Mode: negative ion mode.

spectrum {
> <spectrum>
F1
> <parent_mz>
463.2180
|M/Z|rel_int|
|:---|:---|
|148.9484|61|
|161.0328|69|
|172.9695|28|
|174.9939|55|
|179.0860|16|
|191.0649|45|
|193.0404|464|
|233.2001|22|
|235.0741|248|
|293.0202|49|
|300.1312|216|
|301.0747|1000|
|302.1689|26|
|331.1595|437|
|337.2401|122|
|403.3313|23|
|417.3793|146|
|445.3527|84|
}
Ion formula probably C21H35O11-. Another ion of the same compound would help confirm this. The spectrum may be mixed. It comes off at 2662 s. CE 35.

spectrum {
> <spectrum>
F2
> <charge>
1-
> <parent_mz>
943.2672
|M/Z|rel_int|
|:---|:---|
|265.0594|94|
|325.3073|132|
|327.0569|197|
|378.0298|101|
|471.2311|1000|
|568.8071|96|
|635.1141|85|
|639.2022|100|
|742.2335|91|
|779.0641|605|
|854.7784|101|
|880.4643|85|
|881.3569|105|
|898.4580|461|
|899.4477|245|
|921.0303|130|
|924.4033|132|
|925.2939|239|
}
Ion formula probably C48H47O20-. A better scan would help confirm this. Much of the strong signal is not assigned to this ion. It comes off at 3418 s. CE 35.

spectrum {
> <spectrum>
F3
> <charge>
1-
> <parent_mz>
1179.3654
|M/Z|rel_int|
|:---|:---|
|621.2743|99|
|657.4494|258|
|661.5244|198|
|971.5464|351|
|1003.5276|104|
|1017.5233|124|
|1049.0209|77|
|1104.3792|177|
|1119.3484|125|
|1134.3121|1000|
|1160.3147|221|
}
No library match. No formula scored well. Mass differences fit C2H7N to 1134.3121, C2H4O2 to 1119.3484. It comes off at 2574 s. CE 35.

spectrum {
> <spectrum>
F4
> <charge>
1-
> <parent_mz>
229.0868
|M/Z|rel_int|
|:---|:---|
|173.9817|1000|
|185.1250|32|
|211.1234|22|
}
Ion formula probably C14H13O3-. Another ion of the same compound would help confirm this. Much of the strong signal is not assigned to this ion. It comes off at 4280 s. CE 35.

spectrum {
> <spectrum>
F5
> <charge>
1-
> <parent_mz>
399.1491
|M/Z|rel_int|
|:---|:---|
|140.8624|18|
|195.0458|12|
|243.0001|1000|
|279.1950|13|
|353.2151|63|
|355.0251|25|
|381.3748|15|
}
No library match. Ranked ion formulas (unconfirmed): C20H23N4O3S- (score 0.12, explains 59%). It comes off at 3674 s. CE 35.

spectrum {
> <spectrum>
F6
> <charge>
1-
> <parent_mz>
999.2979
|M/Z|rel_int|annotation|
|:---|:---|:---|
|349.2190|213||
|617.2838|438|C29H45O14-|
|980.2799|1000|C44H52O25-•|
}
Ion formula probably C44H55O26-. It comes off at 2891 s. CE 35.

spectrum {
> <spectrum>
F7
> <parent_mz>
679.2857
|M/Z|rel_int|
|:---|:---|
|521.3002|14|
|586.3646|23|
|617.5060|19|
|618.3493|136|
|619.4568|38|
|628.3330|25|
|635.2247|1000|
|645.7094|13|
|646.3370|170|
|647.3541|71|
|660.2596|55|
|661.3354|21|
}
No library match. Ranked ion formulas (unconfirmed): C36H43N2O11- (score 0.08, explains 34%). The spectrum may be mixed. It comes off at 2941 s. CE 35.

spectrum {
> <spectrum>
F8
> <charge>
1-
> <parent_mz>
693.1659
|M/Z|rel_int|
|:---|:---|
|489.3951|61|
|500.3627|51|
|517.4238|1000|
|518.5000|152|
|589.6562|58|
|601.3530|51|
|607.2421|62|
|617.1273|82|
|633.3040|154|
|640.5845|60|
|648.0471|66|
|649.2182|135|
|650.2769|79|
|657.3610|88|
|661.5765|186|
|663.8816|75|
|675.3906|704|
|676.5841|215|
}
Ion formula probably C31H33O18-. Another ion of the same compound would help confirm this. Much of the strong signal is not assigned to this ion. It comes off at 3126 s. CE 35.

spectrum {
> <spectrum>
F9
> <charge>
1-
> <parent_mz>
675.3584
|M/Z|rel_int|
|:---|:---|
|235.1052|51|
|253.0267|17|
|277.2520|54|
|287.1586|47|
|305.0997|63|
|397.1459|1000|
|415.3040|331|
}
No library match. Ranked ion formulas (unconfirmed): C27H56N4O13P- (score 0.17, explains 100%). It comes off at 4287 s. CE 35.

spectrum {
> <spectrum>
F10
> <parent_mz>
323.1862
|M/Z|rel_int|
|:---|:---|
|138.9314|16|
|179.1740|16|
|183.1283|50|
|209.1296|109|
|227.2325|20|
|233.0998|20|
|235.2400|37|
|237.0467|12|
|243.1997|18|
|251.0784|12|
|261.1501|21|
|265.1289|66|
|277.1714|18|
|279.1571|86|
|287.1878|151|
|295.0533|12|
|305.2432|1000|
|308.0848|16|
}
Ion formula probably C18H27O5-. Much of the strong signal is not assigned to this ion. It comes off at 3857 s. CE 35.

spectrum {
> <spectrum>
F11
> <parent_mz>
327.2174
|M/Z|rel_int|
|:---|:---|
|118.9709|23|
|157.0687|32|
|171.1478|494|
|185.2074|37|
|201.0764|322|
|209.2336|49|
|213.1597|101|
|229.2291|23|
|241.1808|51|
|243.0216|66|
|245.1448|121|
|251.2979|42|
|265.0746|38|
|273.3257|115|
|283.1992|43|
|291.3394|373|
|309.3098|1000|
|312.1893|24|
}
Ion formula probably C18H31O5-. Much of the strong signal is not assigned to this ion. It comes off at 3831 s. CE 35.

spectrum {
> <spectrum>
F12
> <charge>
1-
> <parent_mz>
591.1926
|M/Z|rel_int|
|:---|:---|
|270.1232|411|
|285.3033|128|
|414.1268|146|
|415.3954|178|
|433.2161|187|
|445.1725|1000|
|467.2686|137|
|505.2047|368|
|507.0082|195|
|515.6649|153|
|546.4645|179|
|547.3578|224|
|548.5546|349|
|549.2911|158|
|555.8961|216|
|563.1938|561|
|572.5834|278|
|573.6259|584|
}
Ion formula probably C25H35O16-. Much of the strong signal is not assigned to this ion. It comes off at 3057 s. CE 35.

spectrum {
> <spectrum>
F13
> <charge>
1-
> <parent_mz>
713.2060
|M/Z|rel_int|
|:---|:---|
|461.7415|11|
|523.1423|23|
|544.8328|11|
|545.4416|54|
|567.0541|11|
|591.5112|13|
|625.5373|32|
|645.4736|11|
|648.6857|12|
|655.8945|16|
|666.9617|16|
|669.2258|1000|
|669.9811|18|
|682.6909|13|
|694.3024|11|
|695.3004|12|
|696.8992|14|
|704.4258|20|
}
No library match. Ranked ion formulas (unconfirmed): C28H42O19P- (score 0.39, explains 36%). It comes off at 3847 s. CE 35.

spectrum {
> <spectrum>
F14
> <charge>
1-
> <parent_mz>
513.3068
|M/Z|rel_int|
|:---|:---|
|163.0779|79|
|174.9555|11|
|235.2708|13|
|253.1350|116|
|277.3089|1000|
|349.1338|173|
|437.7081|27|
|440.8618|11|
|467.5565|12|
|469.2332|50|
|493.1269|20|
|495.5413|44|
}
Ion formula probably C27H45O9-. Another ion of the same compound would help confirm this. Much of the strong signal is not assigned to this ion. It comes off at 4823 s. CE 35.

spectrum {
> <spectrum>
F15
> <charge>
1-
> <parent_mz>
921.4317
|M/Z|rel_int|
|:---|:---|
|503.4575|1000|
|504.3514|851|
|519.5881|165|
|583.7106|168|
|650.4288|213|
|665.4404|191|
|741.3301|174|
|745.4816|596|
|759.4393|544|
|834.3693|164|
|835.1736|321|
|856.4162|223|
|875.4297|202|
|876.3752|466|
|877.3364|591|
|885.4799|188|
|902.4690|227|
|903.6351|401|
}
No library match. No formula scored well. Mass differences fit C2H7N to 876.3752, CH2O2 to 875.4297. It comes off at 2670 s. CE 35.

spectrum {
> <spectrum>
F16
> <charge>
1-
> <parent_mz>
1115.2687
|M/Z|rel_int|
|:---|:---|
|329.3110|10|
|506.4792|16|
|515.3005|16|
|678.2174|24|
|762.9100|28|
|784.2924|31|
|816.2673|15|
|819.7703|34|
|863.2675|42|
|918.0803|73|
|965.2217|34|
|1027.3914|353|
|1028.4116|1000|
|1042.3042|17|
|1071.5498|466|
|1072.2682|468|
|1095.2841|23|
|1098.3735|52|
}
Ion formula probably C54H51O26-. Another ion of the same compound would help confirm this. Much of the strong signal is not assigned to this ion. It comes off at 3478 s. CE 35.

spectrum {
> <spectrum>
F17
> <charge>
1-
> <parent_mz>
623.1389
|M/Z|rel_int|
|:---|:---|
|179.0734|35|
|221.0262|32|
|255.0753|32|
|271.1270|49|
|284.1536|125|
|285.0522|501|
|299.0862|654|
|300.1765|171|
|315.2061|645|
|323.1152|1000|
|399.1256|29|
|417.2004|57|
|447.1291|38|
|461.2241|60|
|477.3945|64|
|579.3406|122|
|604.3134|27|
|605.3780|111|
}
Ion formula probably C31H27O14-. A better scan would help confirm this. Much of the strong signal is not assigned to this ion. It comes off at 3294 s. CE 35.

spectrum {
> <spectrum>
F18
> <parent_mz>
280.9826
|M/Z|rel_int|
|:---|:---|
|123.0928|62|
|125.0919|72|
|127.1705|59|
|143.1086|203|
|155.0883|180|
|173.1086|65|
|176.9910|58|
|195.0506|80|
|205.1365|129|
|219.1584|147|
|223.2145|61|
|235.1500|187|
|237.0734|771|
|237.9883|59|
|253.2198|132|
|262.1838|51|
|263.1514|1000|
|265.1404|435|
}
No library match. No formula scored well. It comes off at 4055 s. CE 35.

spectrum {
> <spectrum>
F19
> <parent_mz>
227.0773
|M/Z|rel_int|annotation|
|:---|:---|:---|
|155.1755|15||
|156.9883|11||
|165.1336|37||
|181.0363|1000|C5H9O7- loss of C2H6O|
|183.1205|164||
|191.0181|17||
|198.8355|15||
|207.0662|161||
|209.0588|321||
|211.2594|41||
}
Ion formula probably C7H15O8-. It comes off at 4138 s. CE 35.

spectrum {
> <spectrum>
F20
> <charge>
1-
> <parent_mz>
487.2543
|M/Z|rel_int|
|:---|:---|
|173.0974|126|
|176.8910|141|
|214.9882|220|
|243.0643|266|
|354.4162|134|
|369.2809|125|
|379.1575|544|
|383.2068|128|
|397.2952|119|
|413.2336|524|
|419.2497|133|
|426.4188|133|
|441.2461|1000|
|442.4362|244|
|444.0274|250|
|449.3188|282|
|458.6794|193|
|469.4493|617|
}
Ion formula probably C24H39O10-. Much of the strong signal is not assigned to this ion. It comes off at 3706 s. CE 35.

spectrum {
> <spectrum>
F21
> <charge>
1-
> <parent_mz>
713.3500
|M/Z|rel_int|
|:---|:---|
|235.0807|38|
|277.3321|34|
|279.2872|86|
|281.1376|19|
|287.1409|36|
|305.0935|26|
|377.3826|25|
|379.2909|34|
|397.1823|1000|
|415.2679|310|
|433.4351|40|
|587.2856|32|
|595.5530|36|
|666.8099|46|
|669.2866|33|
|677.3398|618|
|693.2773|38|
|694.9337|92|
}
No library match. Ranked ion formulas (unconfirmed): C26H59N4O14P2- (score 0.31, explains 64%). It comes off at 4553 s. CE 35.

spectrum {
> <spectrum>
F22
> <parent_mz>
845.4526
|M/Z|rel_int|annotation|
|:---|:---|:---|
|253.0093|36||
|261.0367|19||
|405.2404|37||
|496.2363|14||
|515.5602|21||
|567.4094|308|C29H59O10-|
|585.3998|1000|C32H57O9-|
|665.2700|57||
|665.8823|41||
|723.4348|15||
|762.6400|21||
|770.0970|17||
|781.1064|140||
|786.3476|15||
|789.3229|20||
|800.9266|39||
|809.8707|15||
|827.3135|96||
}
Ion formula probably C42H69O17-. It comes off at 4772 s. CE 35.

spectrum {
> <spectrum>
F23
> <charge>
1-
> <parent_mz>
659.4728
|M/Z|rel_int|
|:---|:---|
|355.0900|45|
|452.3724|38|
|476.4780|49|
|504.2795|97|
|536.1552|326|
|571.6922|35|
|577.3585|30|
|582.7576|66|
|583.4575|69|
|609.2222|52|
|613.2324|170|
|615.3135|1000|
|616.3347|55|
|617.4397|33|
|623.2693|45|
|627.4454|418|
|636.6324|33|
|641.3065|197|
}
Ion formula probably C36H67O10-. Much of the strong signal is not assigned to this ion. The spectrum may be mixed. It comes off at 3709 s. CE 35.

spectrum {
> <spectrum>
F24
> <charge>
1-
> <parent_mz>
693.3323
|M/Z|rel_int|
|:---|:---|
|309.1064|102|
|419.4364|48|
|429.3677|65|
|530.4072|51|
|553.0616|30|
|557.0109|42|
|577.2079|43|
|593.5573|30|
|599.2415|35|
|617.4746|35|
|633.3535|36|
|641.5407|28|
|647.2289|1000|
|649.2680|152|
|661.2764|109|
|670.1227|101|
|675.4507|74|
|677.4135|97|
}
Ion formula probably C32H53O16-. A better scan would help confirm this. Much of the strong signal is not assigned to this ion. It comes off at 3930 s. CE 35.

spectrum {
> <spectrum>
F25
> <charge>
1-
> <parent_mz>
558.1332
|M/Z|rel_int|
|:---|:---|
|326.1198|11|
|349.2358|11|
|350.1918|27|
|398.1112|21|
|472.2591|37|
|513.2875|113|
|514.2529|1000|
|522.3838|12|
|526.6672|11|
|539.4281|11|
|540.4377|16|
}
Ion formula probably C27H25O13-. The selected precursor is its M+1 isotope peak. It comes off at 3737 s. CE 35.

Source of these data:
Listed for the study as a whole: Petroselinum crispum, blank sample
Acquired on: LTQ-FT (Thermo Fisher Scientific)
Sample metadata: organism: Petroselinum crispum; treatment: cultivation shelf grown, 34S labeled; tissue: shoot
Project: LC-MS analysis of parsley
